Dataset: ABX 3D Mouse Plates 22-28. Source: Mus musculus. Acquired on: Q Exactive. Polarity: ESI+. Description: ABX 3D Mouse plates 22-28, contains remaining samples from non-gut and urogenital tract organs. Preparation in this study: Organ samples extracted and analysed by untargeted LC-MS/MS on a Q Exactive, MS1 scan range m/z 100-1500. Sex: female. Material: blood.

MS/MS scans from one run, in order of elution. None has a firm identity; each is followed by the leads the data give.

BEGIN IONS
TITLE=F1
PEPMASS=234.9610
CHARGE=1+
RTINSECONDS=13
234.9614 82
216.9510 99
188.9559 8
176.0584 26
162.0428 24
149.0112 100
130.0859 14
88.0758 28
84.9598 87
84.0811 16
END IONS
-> Likely inorganic or metal-containing ion. A better scan would help confirm this. Estimated probability 0.78.

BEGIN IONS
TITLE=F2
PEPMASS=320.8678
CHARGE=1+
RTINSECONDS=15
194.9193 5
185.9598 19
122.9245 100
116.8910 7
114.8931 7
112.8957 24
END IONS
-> Likely inorganic or metal-containing ion. Estimated probability 0.80.

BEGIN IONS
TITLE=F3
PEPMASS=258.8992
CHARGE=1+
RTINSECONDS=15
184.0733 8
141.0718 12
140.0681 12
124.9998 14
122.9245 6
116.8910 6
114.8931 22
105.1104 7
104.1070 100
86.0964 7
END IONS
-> Formula: undetermined. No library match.
